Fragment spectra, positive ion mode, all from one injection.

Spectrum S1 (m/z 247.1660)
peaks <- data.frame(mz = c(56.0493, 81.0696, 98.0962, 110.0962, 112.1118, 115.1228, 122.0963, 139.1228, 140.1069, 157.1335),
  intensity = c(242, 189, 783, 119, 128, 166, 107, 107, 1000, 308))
Likely formula C11H22N2O4 ([M+H]+, ion C11H23N2O4+). tR 1.3 min.
Peaks:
  157.1335: C8H17N2O+
  140.1069: C8H14NO+
  139.1228: C8H15N2+
  122.0963: C8H12N+
  115.1228: C6H15N2+
  112.1118: C7H14N+
  110.0962: C7H12N+
  98.0962: C6H12N+
  81.0696: C6H9+
  56.0493: C3H6N+

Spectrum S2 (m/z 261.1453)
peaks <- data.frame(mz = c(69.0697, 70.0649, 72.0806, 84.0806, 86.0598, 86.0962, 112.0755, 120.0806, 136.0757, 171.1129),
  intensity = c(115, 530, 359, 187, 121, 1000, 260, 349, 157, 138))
[M+H]+ of C11H20N2O5; a weak lead is Leu-Glu, CC(C)CC(N)C(=O)NC(CCC(=O)O)C(=O)O or something close to it. Class: Carboxylic acids and derivatives. tR 1.3 min.
Peaks:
  171.1129: C8H15N2O2+
  136.0757: C8H10NO+
  120.0806: C8H10N+
  112.0755: C6H10NO+
  86.0962: C5H12N+
  86.0598: C4H8NO+
  84.0806: C5H10N+
  72.0806: C4H10N+
  70.0649: C4H8N+
  69.0697: C5H9+

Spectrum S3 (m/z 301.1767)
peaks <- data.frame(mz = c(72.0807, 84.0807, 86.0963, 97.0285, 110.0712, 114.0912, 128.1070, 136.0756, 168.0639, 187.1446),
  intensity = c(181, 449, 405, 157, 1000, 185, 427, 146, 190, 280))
Tentative composition C14H25N2O5+. This spectrum alone may not be enough to confirm it. tR 1.3 min.
Peaks:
  187.1446: C9H19N2O2+
  136.0756: C8H10NO+
  128.1070: C7H14NO+
  114.0912: C6H12NO+
  97.0285: C5H5O2+
  86.0963: C5H12N+
  84.0807: C5H10N+
  72.0807: C4H10N+

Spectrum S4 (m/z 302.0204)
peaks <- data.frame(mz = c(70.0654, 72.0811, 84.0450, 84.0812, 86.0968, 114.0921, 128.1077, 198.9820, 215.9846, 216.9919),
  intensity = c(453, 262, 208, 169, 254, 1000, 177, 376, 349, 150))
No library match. No confident formula. By mass alone: 86.0968 C5H12N+, 84.0812 C5H10N+, 84.0450 C4H6NO+, 72.0811 C4H10N+, 70.0654 C4H8N+. tR 1.3 min.

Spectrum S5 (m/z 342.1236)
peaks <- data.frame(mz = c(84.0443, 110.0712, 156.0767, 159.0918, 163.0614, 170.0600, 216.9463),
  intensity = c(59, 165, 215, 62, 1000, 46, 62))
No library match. Tentative formulas, best first: C13H20N5O4S+, score 0.18. By mass alone: 159.0918 C10H11N2+, 156.0767 C6H10N3O2+, 110.0712 C5H8N3+, 84.0443 C4H6NO+. tR 1.3 min.

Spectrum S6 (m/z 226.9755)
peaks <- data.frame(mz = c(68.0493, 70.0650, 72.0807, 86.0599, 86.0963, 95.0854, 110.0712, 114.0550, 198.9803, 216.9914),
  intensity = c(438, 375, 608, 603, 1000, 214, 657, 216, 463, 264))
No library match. No confident formula. Precursor loses CO to 198.9803. tR 1.3 min.

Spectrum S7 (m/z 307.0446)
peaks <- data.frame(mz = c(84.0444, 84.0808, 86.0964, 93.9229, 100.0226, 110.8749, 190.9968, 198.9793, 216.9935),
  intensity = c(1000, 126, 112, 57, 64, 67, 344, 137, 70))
Tentative composition C10H12KN4O5+. Another ion of the same compound would help confirm this. tR 1.3 min.
Peaks:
  84.0808: C5H10N+
  84.0444: C4H6NO+

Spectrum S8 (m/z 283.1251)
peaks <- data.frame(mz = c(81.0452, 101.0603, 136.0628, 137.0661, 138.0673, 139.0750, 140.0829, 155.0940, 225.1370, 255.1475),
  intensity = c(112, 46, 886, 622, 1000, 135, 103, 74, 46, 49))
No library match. No confident formula. Precursor loses C6H10O4 to 137.0661. By mass alone: 81.0452 C4H5N2+. tR 1.3 min.

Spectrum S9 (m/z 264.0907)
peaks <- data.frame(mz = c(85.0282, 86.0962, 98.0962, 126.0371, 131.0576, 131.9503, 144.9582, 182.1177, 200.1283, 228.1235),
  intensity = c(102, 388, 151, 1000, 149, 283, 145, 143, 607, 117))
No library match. Tentative formulas, best first: C10H18NO5S+, score 0.38. By mass alone: 98.0962 C6H12N+, 86.0962 C5H12N+, 85.0282 C4H5O2+. tR 1.4 min.

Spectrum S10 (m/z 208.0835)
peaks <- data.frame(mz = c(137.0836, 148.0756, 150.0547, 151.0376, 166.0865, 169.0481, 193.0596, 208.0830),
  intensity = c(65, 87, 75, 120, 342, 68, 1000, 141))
Tentative composition C8H10N5O2+. tR 1.4 min.
Peaks:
  208.0830: C8H10N5O2+ (precursor)
  193.0596: C7H7N5O2+•
  151.0376: C6H5N3O2+•

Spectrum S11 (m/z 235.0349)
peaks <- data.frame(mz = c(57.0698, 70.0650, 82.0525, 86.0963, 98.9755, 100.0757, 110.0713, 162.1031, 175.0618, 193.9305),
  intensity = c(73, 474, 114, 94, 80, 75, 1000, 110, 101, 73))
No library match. No confident formula. By mass alone: 57.0698 C4H9+. tR 1.4 min.

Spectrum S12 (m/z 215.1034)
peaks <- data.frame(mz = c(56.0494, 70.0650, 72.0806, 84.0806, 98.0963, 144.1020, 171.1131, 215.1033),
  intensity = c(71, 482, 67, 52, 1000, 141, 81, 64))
Tentative composition C9H15N2O4+. tR 1.4 min.
Peaks:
  215.1033: C9H15N2O4+ (precursor)
  171.1131: C8H15N2O2+
  144.1020: C7H14NO2+
  98.0963: C6H12N+
  84.0806: C5H10N+
  72.0806: C4H10N+
  70.0650: C4H8N+
  56.0494: C3H6N+

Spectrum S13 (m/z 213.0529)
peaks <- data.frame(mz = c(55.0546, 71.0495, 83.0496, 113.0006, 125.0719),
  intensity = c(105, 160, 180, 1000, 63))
Tentative composition C6H14O6P+. tR 1.4 min.
Peaks:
  113.0006: CH6O4P+
  83.0496: C5H7O+
  71.0495: C4H7O+
  55.0546: C4H7+

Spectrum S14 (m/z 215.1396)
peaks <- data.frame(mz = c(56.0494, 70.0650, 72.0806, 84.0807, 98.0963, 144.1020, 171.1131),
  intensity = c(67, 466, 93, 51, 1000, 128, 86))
Likely formula C10H18N2O3 ([M+H]+, ion C10H19N2O3+). tR 1.4 min.
Peaks:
  171.1131: C8H15N2O2+
  144.1020: C7H14NO2+
  98.0963: C6H12N+
  84.0807: C5H10N+
  72.0806: C4H10N+
  70.0650: C4H8N+
  56.0494: C3H6N+

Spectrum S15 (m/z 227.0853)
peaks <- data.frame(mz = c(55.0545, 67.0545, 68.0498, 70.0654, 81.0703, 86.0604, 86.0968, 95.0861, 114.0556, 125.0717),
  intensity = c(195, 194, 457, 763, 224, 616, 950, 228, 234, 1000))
Tentative composition C10H15N2O2S+. Another ion of the same compound would help confirm this. tR 1.5 min.
Peaks:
  125.0717: C6H9N2O+
  114.0556: C5H8NO2+
  95.0861: C7H11+
  86.0968: C5H12N+
  86.0604: C4H8NO+
  81.0703: C6H9+
  70.0654: C4H8N+
  68.0498: C4H6N+
  67.0545: C5H7+
  55.0545: C4H7+

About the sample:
Species: Burkholderia
Mass spectrometer: Orbitrap ID-X
Study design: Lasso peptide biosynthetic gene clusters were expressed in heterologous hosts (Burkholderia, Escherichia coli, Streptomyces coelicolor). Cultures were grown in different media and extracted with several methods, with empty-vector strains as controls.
Medium: M20
Method: Orbitrap ID-X LC-MS/MS
Extract: butanol
Data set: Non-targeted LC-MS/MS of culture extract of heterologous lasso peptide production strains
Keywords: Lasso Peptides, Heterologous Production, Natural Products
